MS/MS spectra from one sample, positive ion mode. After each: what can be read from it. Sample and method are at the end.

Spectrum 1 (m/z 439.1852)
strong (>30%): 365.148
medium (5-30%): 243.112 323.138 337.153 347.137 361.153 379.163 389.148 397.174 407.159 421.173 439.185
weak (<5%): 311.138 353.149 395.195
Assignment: Likely formula C24H26N2O6 ([M+H]+, ion C24H27N2O6+). (p = 0.88). RT 443 s.
Assigned peaks: 243.112 C14H15N2O2+ | 323.138 C19H19N2O3+ | 337.153 C20H21N2O3+ | 347.137 C21H19N2O3+ loss of C3H8O3 | 361.153 C22H21N2O3+ loss of C2H6O3 | 365.148 C21H21N2O4+ loss of C3H6O2 | 379.163 C22H23N2O4+ loss of C2H4O2 | 389.148 C23H21N2O4+ loss of CH6O2 | 397.174 C22H25N2O5+ loss of C2H2O | 407.159 C23H23N2O5+ loss of CH4O | 421.173 C24H25N2O5+ loss of H2O | 439.185 precursor

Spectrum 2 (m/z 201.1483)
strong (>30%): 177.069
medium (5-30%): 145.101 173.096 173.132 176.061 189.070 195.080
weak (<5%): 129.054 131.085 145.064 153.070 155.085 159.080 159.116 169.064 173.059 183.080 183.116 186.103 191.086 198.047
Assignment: No confident formula. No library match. RT 445 s.

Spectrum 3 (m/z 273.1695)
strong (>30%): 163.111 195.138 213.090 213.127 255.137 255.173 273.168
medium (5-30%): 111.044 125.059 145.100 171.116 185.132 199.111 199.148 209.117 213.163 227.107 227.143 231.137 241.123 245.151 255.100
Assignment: Tentative composition C14H25O5+. Another ion of the same compound would help confirm this. RT 446 s.

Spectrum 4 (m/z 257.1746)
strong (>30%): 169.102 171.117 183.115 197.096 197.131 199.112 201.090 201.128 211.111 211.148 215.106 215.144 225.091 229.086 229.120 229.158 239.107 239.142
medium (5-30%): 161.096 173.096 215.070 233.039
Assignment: Tentative composition C14H25O4+. The call may need more than this one scan. RT 448 s.

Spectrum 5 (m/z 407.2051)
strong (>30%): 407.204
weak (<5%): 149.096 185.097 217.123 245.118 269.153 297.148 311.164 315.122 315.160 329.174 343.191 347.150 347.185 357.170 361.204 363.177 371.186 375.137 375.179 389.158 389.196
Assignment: Ion formula C22H31O7+; adduct and structure open. A better scan would help confirm this. RT 448 s.

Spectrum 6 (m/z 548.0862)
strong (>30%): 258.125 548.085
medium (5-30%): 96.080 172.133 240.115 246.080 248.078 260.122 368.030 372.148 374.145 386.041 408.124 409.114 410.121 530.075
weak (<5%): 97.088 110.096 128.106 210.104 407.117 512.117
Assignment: Neutral losses: H2O to 530.075. Low-mass fragments fit 172.133 C9H18NO2+, 128.106 C7H14NO+, 110.096 C7H12N+, 96.080 C6H10N+. No confident formula. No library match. RT 450 s.

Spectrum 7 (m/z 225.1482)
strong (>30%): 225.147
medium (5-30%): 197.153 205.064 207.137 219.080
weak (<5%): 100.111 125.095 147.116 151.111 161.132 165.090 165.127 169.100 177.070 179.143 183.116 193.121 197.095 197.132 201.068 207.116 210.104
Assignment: Likely formula C13H20O3 ([M+H]+, ion C13H21O3+). RT 451 s.

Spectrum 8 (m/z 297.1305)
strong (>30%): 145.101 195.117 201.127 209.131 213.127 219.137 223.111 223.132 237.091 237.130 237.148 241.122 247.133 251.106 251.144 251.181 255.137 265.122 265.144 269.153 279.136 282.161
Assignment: Low-mass fragments fit 145.101 C11H13+. No confident formula. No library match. RT 451 s.

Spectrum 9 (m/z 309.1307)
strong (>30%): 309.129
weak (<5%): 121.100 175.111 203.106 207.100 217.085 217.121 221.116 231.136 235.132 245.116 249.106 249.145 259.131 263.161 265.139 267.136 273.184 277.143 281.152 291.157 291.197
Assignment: Ion formula C14H22NaO6+; adduct and structure open. Another ion of the same compound would help confirm this. (p = 0.98). RT 457 s.
Assigned peaks: 121.100 C9H13+ | 175.111 C12H15O+ | 203.106 C13H15O2+ | 207.100 C12H15O3+ | 217.085 C13H13O3+ loss of CH9NaO3 | 217.121 C14H17O2+ loss of H5NaO4 | 221.116 C13H17O3+ loss of CH5NaO3 | 235.132 C14H19O3+ loss of H3NaO3 | 309.129 precursor

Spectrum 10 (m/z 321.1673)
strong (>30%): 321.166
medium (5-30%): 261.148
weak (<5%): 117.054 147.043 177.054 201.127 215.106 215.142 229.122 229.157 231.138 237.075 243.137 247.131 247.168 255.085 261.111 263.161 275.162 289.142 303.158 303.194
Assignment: Tentative composition C16H26NaO5+. Another ion of the same compound would help confirm this. (p = 0.51). RT 460 s.
Assigned peaks: 117.054 C5H9O3+ | 147.043 C9H7O2+ | 201.127 C14H17O+ | 215.106 C14H15O2+ | 215.142 C15H19O+ | 229.122 C15H17O2+ loss of CH9NaO3 | 229.157 C16H21O+ loss of H5NaO4 | 243.137 C16H19O2+ loss of H7NaO3 | 247.131 C15H19O3+ loss of CH7NaO2 | 247.168 C16H23O2+ loss of H3NaO3 | 261.148 C16H21O3+ loss of H5NaO2 | 263.161 C14H24NaO3+ loss of C2H2O2 | 321.166 precursor

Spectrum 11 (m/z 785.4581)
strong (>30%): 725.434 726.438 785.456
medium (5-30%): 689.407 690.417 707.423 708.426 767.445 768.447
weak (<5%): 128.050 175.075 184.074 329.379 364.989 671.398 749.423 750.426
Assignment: Neutral losses: H2O to 767.445, C2H4O2 to 725.434. No confident formula. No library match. RT 461 s.

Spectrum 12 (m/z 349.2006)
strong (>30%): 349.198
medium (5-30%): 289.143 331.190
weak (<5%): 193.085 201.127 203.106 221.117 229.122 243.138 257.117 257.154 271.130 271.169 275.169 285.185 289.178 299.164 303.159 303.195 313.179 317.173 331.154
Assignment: Likely formula C20H28O5 ([M+H]+, ion C20H29O5+). (p = 0.84). RT 463 s.
Assigned peaks: 193.085 C11H13O3+ | 201.127 C14H17O+ | 203.106 C13H15O2+ | 221.117 C13H17O3+ | 271.169 C18H23O2+ loss of C2H6O3 | 285.185 C19H25O2+ loss of CH2O2 + H2O | 289.178 C18H25O3+ loss of C2H4O2 | 303.195 C19H27O3+ loss of CH2O2 | 313.179 C20H25O3+ loss of 2 H2O | 317.173 C19H25O4+ loss of CH4O | 331.190 C20H27O4+ loss of H2O | 349.198 precursor

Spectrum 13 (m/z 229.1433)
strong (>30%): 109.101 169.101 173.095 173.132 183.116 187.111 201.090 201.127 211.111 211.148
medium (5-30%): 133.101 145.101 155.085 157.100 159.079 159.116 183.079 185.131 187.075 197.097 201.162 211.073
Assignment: Tentative composition C12H21O4+. The call may need more than this one scan. RT 465 s.

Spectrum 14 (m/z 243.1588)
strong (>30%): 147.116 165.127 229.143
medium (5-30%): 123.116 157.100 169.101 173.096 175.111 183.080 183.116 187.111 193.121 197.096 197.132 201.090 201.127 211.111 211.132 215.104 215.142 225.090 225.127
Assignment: Tentative composition C13H23O4+. (p = 0.63). RT 466 s.
Assigned peaks: 123.116 C9H15+ | 147.116 C11H15+ loss of C2H8O4 | 157.100 C12H13+ loss of CH10O4 | 165.127 C11H17O+ loss of C2H6O3 | 175.111 C12H15O+ loss of CH8O3 | 193.121 C12H17O2+ loss of CH6O2 | 211.132 C12H19O3+ loss of CH4O | 229.143 C12H21O4+ loss of CH2

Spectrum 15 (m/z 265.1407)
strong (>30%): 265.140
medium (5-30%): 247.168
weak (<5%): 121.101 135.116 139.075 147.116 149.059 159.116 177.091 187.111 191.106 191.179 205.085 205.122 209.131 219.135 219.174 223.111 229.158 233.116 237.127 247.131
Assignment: Tentative composition C13H22NaO4+. The call may need more than this one scan. RT 467 s.

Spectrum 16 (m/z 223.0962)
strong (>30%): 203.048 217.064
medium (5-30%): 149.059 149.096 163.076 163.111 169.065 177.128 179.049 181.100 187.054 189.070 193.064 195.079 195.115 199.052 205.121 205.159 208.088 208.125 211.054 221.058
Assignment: Ion formula C12H15O4+; adduct and structure open. A better scan would help confirm this. RT 467 s.

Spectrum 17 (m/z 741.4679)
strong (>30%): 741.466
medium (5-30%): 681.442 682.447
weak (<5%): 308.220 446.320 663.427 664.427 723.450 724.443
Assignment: Tentative composition C45H66NaO7+. A better scan would help confirm this. RT 468 s.

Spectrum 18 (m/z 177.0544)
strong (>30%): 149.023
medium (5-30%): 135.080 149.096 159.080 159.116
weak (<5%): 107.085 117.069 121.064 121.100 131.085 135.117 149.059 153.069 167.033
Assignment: [M+H-H2O]+ of C10H10O4; best candidate, uncertain: Monoethyl phthalate, CCOC(=O)c1ccccc1C(=O)O. (p = 0.65). RT 469 s.
Assigned peaks: 149.023 C8H5O3+ loss of C2H4 | 149.059 C9H9O2+ loss of CO
Structure candidates for C10H10O4 [M+H-H2O]+, most likely first: Monoethyl phthalate, CCOC(=O)c1ccccc1C(=O)O: 65% | something else: 35%

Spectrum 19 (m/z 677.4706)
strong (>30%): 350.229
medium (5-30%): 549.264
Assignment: [2M+Na]+ of C18H33NO4; probably CC(C)CC1NC(=O)CCCCCCCC(C)OC(=O)CC1O or a near isomer. Another ion of the same compound would help confirm this. (p = 0.72). RT 472 s.
Assigned peaks: 350.229 C18H33NNaO4+

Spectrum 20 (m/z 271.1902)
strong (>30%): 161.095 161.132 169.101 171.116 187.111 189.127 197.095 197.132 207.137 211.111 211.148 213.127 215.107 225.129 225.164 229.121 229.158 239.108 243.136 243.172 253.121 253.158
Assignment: Ion formula C15H27O4+; adduct and structure open. Another ion of the same compound would help confirm this. RT 473 s.

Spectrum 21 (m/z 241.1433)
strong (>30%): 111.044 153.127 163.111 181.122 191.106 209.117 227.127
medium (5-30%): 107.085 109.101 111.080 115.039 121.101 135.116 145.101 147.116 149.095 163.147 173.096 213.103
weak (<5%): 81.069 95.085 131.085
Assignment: Likely formula C13H20O4 ([M+H]+, ion C13H21O4+). (p = 0.71). RT 477 s.
Assigned peaks: 81.069 C6H9+ | 95.085 C7H11+ | 107.085 C8H11+ | 109.101 C8H13+ | 111.044 C6H7O2+ | 111.080 C7H11O+ | 115.039 C5H7O3+ | 121.101 C9H13+ | 131.085 C10H11+ | 135.116 C10H15+ | 145.101 C11H13+ loss of C2H8O4 | 147.116 C11H15+ loss of C2H6O4 | 149.095 C10H13O+ loss of C3H8O3 | 153.127 C10H17O+ loss of C3H4O3 | 163.111 C11H15O+ loss of C2H6O3 | 163.147 C12H19+ loss of CH2O4 | 173.096 C12H13O+ loss of CH8O3 | 181.122 C11H17O2+ loss of C2H4O2 | 191.106 C12H15O2+ loss of CH6O2 | 209.117 C12H17O3+ loss of CH4O | 227.127 C12H19O4+ loss of CH2
Structure candidates for C13H20O4 [M+H]+, most likely first: methyl 7-(3-hydroxy-5-oxocyclopenten-1-yl)heptanoate, COC(=O)CCCCCCC1=CC(O)CC1=O: 9% | methyl 7-(2,5-dioxocyclopentyl)heptanoate, COC(=O)CCCCCCC1C(=O)CCC1=O: 9% | methyl 7-(2-methyl-5-oxo-2H-furan-4-yl)heptanoate, COC(=O)CCCCCCC1=CC(C)OC1=O: 4% | methyl 7-(4-hydroxy-5-oxocyclopenten-1-yl)heptanoate, COC(=O)CCCCCCC1=CCC(O)C1=O: 4% | something else: 74%

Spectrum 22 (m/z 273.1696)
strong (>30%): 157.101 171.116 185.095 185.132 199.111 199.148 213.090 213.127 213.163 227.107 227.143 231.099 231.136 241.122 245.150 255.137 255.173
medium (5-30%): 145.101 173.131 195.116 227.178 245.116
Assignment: Ion formula C14H25O5+; adduct and structure open. Another ion of the same compound would help confirm this. RT 479 s.

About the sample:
Source given for the study: environmental samples
Mass spectrometer: LTQ Orbitrap Elite
Sample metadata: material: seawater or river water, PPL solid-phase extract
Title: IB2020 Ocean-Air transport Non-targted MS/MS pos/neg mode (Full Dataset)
